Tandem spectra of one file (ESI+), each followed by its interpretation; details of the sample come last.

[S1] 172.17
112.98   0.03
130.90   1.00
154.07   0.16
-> Best ion formula, uncertain: C10H22NO+. A better scan would help confirm this. RT 6.9 min. Energy setting: 35.

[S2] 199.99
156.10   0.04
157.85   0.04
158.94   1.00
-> Likely inorganic or metal-containing ion. The spectrum may be mixed. RT 8.2 min. Energy setting: 35.

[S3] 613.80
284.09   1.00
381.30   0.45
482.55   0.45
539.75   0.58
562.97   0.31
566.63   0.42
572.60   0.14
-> Likely inorganic or metal-containing ion. The spectrum may be mixed. RT 9.1 min. Energy setting: 35.

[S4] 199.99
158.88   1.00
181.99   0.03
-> Likely inorganic or metal-containing ion. A better scan would help confirm this. RT 7.2 min. Energy setting: 35.

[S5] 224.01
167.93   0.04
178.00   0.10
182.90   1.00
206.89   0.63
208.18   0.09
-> Likely inorganic or metal-containing ion. The spectrum may be mixed. RT 8.4 min. Energy setting: 35.

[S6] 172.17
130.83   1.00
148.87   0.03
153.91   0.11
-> Best ion formula, uncertain: C10H22NO+. RT 8.9 min. Energy setting: 35.

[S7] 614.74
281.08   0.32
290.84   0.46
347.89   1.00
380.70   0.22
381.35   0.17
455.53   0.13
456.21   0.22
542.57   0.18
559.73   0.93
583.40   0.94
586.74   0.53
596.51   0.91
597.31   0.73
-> Likely inorganic or metal-containing ion. RT 7.4 min. Energy setting: 35.

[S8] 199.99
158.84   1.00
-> Likely inorganic or metal-containing ion. The spectrum may be mixed. RT 10.3 min. Energy setting: 35.

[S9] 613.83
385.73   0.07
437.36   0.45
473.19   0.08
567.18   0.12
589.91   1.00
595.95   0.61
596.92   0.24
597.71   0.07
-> Likely inorganic or metal-containing ion. RT 6.7 min. Energy setting: 35.

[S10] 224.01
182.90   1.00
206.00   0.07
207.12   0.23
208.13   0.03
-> Likely inorganic or metal-containing ion. A better scan would help confirm this. The spectrum may be mixed. RT 7.0 min. Energy setting: 35.

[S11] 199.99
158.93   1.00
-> Likely inorganic or metal-containing ion. A better scan would help confirm this. RT 6.9 min. Energy setting: 35.

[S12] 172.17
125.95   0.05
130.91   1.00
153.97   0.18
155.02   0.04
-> Best ion formula, uncertain: C10H22NO+. RT 6.9 min. Energy setting: 35.

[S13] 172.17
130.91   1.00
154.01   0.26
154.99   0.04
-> Best ion formula, uncertain: C10H22NO+. The spectrum may be mixed. RT 8.4 min. Energy setting: 35.

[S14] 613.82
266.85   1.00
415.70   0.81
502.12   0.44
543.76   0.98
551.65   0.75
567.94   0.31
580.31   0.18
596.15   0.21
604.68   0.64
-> Likely inorganic or metal-containing ion. The spectrum may be mixed. RT 6.9 min. Energy setting: 35.

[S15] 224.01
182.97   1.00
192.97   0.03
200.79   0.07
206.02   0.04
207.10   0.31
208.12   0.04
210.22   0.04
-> Likely inorganic or metal-containing ion. A better scan would help confirm this. RT 7.5 min. Energy setting: 35.

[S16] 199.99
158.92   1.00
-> Likely inorganic or metal-containing ion. A better scan would help confirm this. RT 8.6 min. Energy setting: 35.

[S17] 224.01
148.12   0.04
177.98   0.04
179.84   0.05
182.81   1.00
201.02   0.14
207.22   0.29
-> Likely inorganic or metal-containing ion. A better scan would help confirm this. The spectrum may be mixed. RT 8.0 min. Energy setting: 35.

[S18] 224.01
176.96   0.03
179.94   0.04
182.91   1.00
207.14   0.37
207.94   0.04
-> Likely inorganic or metal-containing ion. A better scan would help confirm this. The spectrum may be mixed. RT 9.3 min. Energy setting: 35.

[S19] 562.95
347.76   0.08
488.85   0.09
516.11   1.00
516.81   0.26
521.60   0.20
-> Likely inorganic or metal-containing ion. RT 6.7 min. Energy setting: 35.

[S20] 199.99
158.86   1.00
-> Likely inorganic or metal-containing ion. A better scan would help confirm this. RT 7.3 min. Energy setting: 35.

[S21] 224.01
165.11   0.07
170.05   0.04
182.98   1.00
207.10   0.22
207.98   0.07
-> Likely inorganic or metal-containing ion. RT 6.6 min. Energy setting: 35.

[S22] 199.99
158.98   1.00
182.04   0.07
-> Likely inorganic or metal-containing ion. RT 8.5 min. Energy setting: 35.

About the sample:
Instrument: LTQ-FT (Thermo Fisher Scientific)
Sample metadata: blank injection
Study: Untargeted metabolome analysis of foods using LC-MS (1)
